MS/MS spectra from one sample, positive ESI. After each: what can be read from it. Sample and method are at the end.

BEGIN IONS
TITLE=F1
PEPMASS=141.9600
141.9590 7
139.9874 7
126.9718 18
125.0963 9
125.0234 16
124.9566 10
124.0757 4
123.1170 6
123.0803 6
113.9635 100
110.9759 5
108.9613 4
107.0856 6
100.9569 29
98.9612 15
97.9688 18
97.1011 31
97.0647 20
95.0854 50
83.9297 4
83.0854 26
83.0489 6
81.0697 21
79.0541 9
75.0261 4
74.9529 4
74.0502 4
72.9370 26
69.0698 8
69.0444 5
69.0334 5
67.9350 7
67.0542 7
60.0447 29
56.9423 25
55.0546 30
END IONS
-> Reads as iron adduct ion (FeC3H4NO2+). This scan alone may not settle the call. tR 1.7 min.

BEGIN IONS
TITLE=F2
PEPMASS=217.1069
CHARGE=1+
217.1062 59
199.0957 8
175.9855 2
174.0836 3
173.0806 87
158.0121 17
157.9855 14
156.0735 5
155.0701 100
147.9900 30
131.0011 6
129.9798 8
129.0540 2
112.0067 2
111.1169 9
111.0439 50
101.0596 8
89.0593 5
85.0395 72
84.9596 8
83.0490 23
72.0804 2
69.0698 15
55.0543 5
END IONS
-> Tentatively Lactone G (AA-DEG), O=C1CCCCC(=O)OCCOCCO1 (C10H16O5, [M+H]+). tR 1.7 min.
Peak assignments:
  217.1062 C10H17O5+ precursor
  199.0957 C10H15O4+
  173.0806 C8H13O4+
  155.0701 C8H11O3+
  111.1169 C8H15+
  111.0439 C6H7O2+
  101.0596 C5H9O2+
  89.0593 C4H9O2+
  83.0490 C5H7O+
  69.0698 C5H9+
  55.0543 C4H7+
Ranked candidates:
  Lactone G (AA-DEG), O=C1CCCCC(=O)OCCOCCO1 as [M+H]+ 0.63
  bis(2-hydroxyethyl) hexanedioate, O=C(CCCCC(=O)OCCO)OCCO as [M+H-H2O]+ 0.07
  6-[2-(2-hydroxyethoxy)ethoxy]-6-oxohexanoic acid, O=C(O)CCCCC(=O)OCCOCCO as [M+H-H2O]+ 0.06
  none of these 0.24

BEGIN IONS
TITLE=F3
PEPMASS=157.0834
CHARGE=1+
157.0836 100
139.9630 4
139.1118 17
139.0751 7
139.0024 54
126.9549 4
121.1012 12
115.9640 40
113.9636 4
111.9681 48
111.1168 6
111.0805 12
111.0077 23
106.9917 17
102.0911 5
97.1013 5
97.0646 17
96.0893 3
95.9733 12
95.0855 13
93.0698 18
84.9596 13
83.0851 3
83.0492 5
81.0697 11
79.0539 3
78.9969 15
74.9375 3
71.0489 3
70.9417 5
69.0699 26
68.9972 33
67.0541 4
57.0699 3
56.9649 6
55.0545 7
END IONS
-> Ion formula probably C6H14NaO3+. This scan alone may not settle the call. Some main peaks are unassigned, so the spectrum may be mixed. tR 1.7 min.

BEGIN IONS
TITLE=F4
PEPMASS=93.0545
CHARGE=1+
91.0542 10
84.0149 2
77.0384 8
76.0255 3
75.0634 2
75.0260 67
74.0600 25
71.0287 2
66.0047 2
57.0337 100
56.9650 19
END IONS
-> The ion is C3H9O3+. This scan alone may not settle the call. Some main peaks are unassigned, so the spectrum may be mixed. tR 1.7 min.

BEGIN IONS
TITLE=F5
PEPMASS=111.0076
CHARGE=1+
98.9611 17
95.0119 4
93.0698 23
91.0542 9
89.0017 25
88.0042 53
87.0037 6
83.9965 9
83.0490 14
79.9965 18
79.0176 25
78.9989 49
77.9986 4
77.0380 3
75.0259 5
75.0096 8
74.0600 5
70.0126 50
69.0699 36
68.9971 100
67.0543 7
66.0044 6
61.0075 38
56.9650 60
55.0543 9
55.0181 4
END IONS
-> Ion formula probably C5H3O3+. Possibly formed in the source. Some main peaks are unassigned, so the spectrum may be mixed. tR 1.8 min.

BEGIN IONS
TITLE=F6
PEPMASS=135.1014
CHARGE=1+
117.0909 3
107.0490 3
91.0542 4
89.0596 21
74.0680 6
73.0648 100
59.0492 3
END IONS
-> [M+H]+ of C6H14O3, probably 2-(2-Ethoxyethoxy)ethanol, CCOCCOCCO. Class: Organooxygen compounds. tR 1.8 min.
Peak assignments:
  89.0596 C4H9O2+
  73.0648 C4H9O+
Ranked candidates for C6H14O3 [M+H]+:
  2-(2-Ethoxyethoxy)ethanol, CCOCCOCCO 0.80
  none of these 0.20

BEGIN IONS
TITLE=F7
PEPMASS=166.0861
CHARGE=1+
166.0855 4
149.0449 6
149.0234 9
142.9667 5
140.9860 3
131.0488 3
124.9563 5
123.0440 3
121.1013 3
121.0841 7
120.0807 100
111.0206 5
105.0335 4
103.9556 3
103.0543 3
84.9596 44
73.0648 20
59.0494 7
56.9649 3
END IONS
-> [M+H]+ of C9H11NO2, probably Phenylalanine, NC(Cc1ccccc1)C(=O)O. tR 1.8 min.
Peak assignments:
  166.0855 C9H12NO2+ precursor
  120.0807 C8H10N+ phenylalanine immonium
  73.0648 C4H9O+
  59.0494 C3H7O+
Ranked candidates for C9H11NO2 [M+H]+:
  Phenylalanine, NC(Cc1ccccc1)C(=O)O 0.85
  none of these 0.15

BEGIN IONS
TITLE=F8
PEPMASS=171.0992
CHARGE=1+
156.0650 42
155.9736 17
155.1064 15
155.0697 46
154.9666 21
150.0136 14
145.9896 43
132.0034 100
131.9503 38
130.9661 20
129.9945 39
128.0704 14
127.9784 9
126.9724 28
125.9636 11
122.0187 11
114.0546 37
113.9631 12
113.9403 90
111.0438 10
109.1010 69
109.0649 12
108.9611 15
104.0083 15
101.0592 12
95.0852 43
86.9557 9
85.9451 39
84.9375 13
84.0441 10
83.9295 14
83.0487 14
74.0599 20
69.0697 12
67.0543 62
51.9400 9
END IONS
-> Ion formula probably C7H16NaO3+. Another ion of the same compound would help confirm this. Some main peaks are unassigned, so the spectrum may be mixed. tR 1.8 min.

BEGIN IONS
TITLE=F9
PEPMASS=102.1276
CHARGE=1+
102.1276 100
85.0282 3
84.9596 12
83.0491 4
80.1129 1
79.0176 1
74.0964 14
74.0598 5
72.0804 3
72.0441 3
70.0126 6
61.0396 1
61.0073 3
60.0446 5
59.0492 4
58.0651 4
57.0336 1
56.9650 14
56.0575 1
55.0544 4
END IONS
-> The ion is C6H16N+. tR 1.8 min.

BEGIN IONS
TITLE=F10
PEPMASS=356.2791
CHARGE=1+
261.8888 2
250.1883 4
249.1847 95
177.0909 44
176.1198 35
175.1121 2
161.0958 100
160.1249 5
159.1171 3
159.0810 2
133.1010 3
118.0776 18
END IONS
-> Tentatively 1,4-bis(2-tert-butylperoxypropan-2-yl)benzene, CC(C)(C)OOC(C)(C)c1ccc(C(C)(C)OOC(C)(C)C)cc1 (C20H34O4, [M+NH4]+). tR 1.8 min.
Peak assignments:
  177.0909 C11H13O2+
  161.0958 C11H13O+
Ranked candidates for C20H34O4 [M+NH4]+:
  1,4-bis(2-tert-butylperoxypropan-2-yl)benzene, CC(C)(C)OOC(C)(C)c1ccc(C(C)(C)OOC(C)(C)C)cc1 0.57
  none of these 0.43

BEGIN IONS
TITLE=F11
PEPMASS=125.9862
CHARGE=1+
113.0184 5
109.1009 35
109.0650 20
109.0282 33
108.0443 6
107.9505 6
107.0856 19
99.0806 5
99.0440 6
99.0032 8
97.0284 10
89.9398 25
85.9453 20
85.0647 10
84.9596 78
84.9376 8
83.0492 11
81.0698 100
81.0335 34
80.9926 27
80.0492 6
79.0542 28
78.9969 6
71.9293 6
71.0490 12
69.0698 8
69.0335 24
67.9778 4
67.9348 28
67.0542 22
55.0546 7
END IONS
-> Unknown. tR 1.8 min.

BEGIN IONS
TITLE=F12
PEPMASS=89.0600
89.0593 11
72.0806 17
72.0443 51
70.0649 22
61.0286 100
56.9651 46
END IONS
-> Precursor loses C2H4 to 61.0286. Fragments with one fitting formula: 61.0286 C2H5O2+. tR 1.8 min.

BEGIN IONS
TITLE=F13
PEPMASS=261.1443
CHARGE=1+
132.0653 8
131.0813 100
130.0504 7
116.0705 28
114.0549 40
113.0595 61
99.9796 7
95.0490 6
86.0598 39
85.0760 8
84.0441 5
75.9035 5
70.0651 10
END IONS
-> [M+H]+ of C11H20N2O5, probably CC(=CC(=O)N(O)CCCC(N)C(=O)O)CCO. Class: Carboxylic acids and derivatives. tR 1.8 min.
Peak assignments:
  132.0653 C5H10NO3+
  131.0813 C5H11N2O2+
  130.0504 C5H8NO3+
  116.0705 C5H10NO2+
  114.0549 C5H8NO2+
  113.0595 C6H9O2+
  95.0490 C6H7O+
  86.0598 C4H8NO+
  85.0760 C4H9N2+
  84.0441 C4H6NO+
  70.0651 C4H8N+
Ranked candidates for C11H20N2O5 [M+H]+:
  CC(=CC(=O)N(O)CCCC(N)C(=O)O)CCO 0.76
  none of these 0.24

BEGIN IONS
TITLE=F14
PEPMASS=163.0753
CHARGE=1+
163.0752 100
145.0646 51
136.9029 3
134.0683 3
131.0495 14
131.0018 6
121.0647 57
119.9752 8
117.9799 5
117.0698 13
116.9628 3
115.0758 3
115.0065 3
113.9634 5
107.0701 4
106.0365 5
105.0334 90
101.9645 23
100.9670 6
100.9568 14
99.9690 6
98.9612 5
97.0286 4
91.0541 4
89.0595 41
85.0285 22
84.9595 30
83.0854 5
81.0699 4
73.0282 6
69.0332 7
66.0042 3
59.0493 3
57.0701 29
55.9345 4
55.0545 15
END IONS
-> Ion C10H11O2+, likely [M+H]+ of C10H10O2; structure open. tR 1.9 min.
Peak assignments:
  163.0752 C10H11O2+ precursor
  145.0646 C10H9O+
  131.0495 C9H7O+
  121.0647 C8H9O+
  117.0698 C9H9+
  105.0334 C7H5O+
  97.0286 C5H5O2+
  91.0541 C7H7+
  85.0285 C4H5O2+
  81.0699 C6H9+
  73.0282 C3H5O2+
  69.0332 C4H5O+
  55.0545 C4H7+
Ranked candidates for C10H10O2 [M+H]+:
  Benzoylacetone, CC(=O)CC(=O)c1ccccc1 0.34
  none of these 0.66

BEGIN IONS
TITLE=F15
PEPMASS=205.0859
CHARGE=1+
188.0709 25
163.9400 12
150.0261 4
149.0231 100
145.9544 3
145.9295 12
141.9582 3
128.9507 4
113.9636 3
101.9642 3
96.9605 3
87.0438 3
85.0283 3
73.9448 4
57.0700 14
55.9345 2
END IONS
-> The ion is C12H13O3+. This scan alone may not settle the call. tR 1.9 min.
Peak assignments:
  149.0231 C8H5O3+
  57.0700 C4H9+
Ranked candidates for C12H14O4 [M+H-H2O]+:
  Diethyl phthalate, CCOC(=O)c1ccccc1C(=O)OCC 0.27
  Monobutyl phthalate, CCCCOC(=O)c1ccccc1C(=O)O 0.06
  none of these 0.67

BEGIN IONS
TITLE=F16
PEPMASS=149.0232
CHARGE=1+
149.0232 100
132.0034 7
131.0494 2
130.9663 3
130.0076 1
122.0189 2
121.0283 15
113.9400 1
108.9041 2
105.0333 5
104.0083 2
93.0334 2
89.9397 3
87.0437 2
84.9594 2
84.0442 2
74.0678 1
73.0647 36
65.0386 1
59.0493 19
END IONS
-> The ion is C8H5O3+. This scan alone may not settle the call. tR 1.9 min.

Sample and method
The study covers: Bacteria, Fungi
Mass spectrometer: Q Exactive Plus
Sample metadata: material: surface swab extract (ethanol) of wetted wood coupon; method: reverse phase LC-MS/MS, Q Exactive Plus; extract: ethanol swab extract
Project: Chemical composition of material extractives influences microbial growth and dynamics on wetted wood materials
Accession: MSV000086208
